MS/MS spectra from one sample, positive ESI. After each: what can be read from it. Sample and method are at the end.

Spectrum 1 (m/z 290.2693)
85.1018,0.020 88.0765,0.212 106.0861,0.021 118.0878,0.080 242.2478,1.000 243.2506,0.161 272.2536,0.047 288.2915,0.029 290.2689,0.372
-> Best ion formula, uncertain: C16H36NO3+. Estimated probability 0.50. It comes off at 321 s.
Fragment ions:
- 290.2689 precursor
- 242.2478 C15H32NO+ (loss of CH4O2)
- 88.0765 C4H10NO+
Structure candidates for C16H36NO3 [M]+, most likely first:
- dodecyl-hydroxy-bis(2-hydroxyethyl)azanium, CCCCCCCCCCCC[N+](O)(CCO)CCO (0.43)
- something else (0.57)

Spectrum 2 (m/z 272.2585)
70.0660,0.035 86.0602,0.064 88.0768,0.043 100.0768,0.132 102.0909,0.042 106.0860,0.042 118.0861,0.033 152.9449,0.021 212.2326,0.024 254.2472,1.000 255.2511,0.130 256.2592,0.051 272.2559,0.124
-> Ion C16H34NO2+, likely [M+H]+ of C16H33NO2; structure open. Estimated probability 0.80. It comes off at 325 s.
Fragment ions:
- 272.2559 precursor
- 254.2472 C16H32NO+ (loss of H2O)
- 106.0860 C4H12NO2+ (loss of C12H22)
- 102.0909 C5H12NO+ (loss of C11H22O)
- 86.0602 C4H8NO+ (loss of C12H26O)
Structure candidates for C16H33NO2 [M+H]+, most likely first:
- CCCCCCCCCCCCN1CCOC(O)C1 (in silico) (0.11)
- something else (0.89)

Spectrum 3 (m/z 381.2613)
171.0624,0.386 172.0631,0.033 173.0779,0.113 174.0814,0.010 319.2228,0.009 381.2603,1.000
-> Best ion formula, uncertain: C20H38NaO5+. Estimated probability 0.67. It comes off at 352 s.
Fragment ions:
- 381.2603 precursor
- 173.0779 C6H14NaO4+
- 171.0624 C6H12NaO4+

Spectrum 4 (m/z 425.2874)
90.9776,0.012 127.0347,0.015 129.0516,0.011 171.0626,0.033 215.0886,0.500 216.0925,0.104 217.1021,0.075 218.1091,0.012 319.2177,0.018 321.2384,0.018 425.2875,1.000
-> Ion C22H42NaO6+, likely [M+Na]+ of C22H42O6; structure open. Estimated probability 0.75. It comes off at 354 s.
Fragment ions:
- 425.2875 precursor
- 215.0886 C8H16NaO5+
- 171.0626 C6H12NaO4+

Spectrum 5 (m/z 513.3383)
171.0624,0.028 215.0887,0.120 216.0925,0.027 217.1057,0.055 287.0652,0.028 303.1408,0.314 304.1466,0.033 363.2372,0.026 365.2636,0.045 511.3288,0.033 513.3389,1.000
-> Ion C26H50NaO8+, likely [M+Na]+ of C26H50O8; structure open. Estimated probability 0.75. It comes off at 356 s.
Fragment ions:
- 513.3389 precursor
- 363.2372 C18H35O7+ (loss of C8H15NaO)
- 303.1408 C12H24NaO7+
- 215.0887 C8H16NaO5+
- 171.0624 C6H12NaO4+

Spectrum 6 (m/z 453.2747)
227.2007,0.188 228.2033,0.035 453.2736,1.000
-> Tentatively Repaglinide, CCOc1cc(CC(=O)NC(CC(C)C)c2ccccc2N2CCCCC2)ccc1C(=O)O (C27H36N2O4, [M+H]+). This scan alone may not settle the call. Estimated probability 0.56. It comes off at 415 s.
Fragment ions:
- 453.2736 precursor
- 227.2007 C14H27O2+
Structure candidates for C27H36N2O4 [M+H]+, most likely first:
- Repaglinide, CCOc1cc(CC(=O)NC(CC(C)C)c2ccccc2N2CCCCC2)ccc1C(=O)O (0.56)
- something else (0.44)

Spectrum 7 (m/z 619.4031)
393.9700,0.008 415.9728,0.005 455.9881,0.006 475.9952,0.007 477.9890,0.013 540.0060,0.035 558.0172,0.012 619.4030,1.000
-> Best ion formula, uncertain: C30H60NaO11+. It comes off at 417 s.

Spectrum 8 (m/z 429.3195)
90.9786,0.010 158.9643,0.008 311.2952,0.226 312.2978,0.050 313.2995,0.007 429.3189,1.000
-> Tentative formulas, best first: C24H45O6+ (score 0.08, explains 49%). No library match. It comes off at 438 s.

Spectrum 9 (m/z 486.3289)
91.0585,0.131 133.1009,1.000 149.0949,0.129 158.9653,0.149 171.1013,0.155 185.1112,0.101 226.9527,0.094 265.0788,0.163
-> No confident formula. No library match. It comes off at 453 s.

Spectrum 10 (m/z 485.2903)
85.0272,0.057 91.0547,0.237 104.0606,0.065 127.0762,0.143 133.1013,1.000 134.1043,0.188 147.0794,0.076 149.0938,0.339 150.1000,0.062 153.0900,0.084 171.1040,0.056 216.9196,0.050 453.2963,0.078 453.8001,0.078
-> Tentatively CCCc1ccc(C2OC(C(O)CO)C3OC(c4ccc(CCC)cc4)OC(CCC)C3O2)cc1 (C29H40O6, [M+H]+). This scan alone may not settle the call. Estimated probability 0.56. It comes off at 455 s.
Fragment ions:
- 153.0900 C9H13O2+
- 147.0794 C10H11O+
- 133.1013 C10H13+
- 91.0547 C7H7+
Structure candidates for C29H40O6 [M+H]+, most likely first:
- CCCc1ccc(C2OC(C(O)CO)C3OC(c4ccc(CCC)cc4)OC(CCC)C3O2)cc1 (0.56)
- something else (0.44)

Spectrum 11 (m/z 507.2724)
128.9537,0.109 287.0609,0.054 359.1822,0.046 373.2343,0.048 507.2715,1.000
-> Composition C29H40NaO6+; not identified further. Another ion of the same compound would help confirm this. It comes off at 456 s.

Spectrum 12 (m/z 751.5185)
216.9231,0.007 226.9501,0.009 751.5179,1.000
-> Composition C37H76NaO13+; not identified further. Another ion of the same compound would help confirm this. It comes off at 461 s.

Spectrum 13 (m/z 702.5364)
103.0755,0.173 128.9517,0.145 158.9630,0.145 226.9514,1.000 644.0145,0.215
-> Composition C35H76NO12+; not identified further. This scan alone may not settle the call. Some main peaks are unassigned, so the spectrum may be mixed. It comes off at 463 s.

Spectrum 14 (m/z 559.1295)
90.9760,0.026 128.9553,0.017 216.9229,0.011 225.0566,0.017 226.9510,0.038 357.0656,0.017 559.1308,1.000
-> Reads as siloxane background ion. This scan alone may not settle the call. Estimated probability 0.73. It comes off at 500 s.

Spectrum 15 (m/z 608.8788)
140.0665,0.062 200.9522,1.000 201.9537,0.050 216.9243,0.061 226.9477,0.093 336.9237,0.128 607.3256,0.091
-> Reads as inorganic or metal-containing ion. Estimated probability 0.80. It comes off at 512 s.

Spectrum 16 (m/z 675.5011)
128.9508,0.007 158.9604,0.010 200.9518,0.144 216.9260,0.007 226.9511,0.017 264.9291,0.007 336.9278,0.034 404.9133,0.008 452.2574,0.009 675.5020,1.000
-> Reads as inorganic or metal-containing ion. Estimated probability 0.80. It comes off at 541 s.

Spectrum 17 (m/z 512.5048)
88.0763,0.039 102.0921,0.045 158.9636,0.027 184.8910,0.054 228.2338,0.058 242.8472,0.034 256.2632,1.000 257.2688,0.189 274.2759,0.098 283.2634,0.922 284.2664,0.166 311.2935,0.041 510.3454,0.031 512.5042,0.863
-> Composition C32H66NO3+; not identified further. This scan alone may not settle the call. Estimated probability 0.95. It comes off at 544 s.
Fragment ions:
- 512.5042 precursor
- 311.2935 C20H39O2+
- 283.2634 C18H35O2+
- 256.2632 C16H34NO+
- 102.0921 C5H12NO+

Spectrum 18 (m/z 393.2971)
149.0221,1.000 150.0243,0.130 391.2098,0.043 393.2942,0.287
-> Composition C22H42NaO4+; not identified further. This scan alone may not settle the call. It comes off at 544 s.

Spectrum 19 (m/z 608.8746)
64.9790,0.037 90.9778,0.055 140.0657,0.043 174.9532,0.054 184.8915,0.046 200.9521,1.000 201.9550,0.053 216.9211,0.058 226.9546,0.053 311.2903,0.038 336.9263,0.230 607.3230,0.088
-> Reads as inorganic or metal-containing ion. Estimated probability 0.80. It comes off at 545 s.

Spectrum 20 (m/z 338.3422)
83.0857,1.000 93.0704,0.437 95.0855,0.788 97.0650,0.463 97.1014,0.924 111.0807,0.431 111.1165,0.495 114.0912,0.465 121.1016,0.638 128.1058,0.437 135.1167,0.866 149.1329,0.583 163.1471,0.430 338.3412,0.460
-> Ion C22H44NO+, likely [M+H]+ of C22H43NO; structure open. Estimated probability 0.97. It comes off at 551 s.
Fragment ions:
- 338.3412 precursor
- 163.1471 C12H19+ (loss of C10H25NO)
- 149.1329 C11H17+ (loss of C11H27NO)
- 135.1167 C10H15+
- 121.1016 C9H13+
- 114.0912 C6H12NO+
- 111.1165 C8H15+
- 111.0807 C7H11O+
- 97.1014 C7H13+
- 97.0650 C6H9O+
- 95.0855 C7H11+
- 93.0704 C7H9+
- 83.0857 C6H11+

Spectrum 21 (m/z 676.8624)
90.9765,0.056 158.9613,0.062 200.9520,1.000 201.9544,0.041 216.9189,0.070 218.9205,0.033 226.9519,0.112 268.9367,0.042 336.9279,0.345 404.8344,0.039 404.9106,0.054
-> Reads as inorganic or metal-containing ion. Estimated probability 0.80. It comes off at 558 s.

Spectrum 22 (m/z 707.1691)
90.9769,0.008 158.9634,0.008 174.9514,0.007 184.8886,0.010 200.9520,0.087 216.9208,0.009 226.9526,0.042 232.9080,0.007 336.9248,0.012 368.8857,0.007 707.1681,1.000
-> Reads as siloxane background ion. This scan alone may not settle the call. Estimated probability 0.93. It comes off at 562 s.

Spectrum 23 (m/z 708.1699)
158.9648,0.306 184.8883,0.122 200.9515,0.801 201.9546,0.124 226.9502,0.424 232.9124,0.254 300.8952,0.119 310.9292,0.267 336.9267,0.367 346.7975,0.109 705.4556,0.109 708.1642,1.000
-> Tentative formulas, best first: C34H39KNO9S2+ (score 0.10, explains 81%). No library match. It comes off at 566 s.

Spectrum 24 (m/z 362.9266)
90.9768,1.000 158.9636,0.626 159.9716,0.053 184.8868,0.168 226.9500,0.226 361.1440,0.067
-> Reads as inorganic or metal-containing ion. Estimated probability 0.80. It comes off at 566 s.

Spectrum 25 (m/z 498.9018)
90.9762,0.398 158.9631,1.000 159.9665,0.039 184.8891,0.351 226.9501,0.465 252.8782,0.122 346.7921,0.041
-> Likely salt cluster ion: C7H3O10F6Na6+. Estimated probability 0.96. It comes off at 568 s.

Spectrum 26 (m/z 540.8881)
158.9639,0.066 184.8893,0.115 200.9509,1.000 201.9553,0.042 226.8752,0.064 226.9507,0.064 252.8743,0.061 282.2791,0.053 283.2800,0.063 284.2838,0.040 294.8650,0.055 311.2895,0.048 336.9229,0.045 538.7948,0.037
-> Reads as inorganic or metal-containing ion. Estimated probability 0.80. It comes off at 568 s.

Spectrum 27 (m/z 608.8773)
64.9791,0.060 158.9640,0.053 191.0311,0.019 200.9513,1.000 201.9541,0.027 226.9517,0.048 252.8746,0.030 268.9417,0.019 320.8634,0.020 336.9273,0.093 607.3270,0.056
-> Reads as inorganic or metal-containing ion. Estimated probability 0.80. It comes off at 574 s.

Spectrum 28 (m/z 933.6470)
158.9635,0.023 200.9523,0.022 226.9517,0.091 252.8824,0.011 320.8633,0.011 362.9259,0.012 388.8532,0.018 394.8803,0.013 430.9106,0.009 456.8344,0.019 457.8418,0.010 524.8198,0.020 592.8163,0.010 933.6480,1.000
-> Best ion formula, uncertain: C48H94NaO15+. Another ion of the same compound would help confirm this. It comes off at 575 s.

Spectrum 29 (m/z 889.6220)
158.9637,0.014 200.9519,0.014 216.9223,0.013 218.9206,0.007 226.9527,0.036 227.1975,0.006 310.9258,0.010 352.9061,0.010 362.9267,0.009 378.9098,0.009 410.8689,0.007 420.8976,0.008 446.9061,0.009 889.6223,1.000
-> Best ion formula, uncertain: C46H90NaO14+. This scan alone may not settle the call. It comes off at 577 s.

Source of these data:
Source given for the study: Marine Sediment
MS platform: impact
Study design: Marine reef sediment samples were extracted with methanol and profiled by untargeted LC-MS/MS for a molecular networking survey. No experimental treatment groups are defined; samples are environmental sediments with solvent blanks and standard mixes.
Material: marine reef sediment
Extract: 50% methanol
Method: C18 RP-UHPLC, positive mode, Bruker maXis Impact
Title: SEED Sediment Samples Dec 2018
Accession: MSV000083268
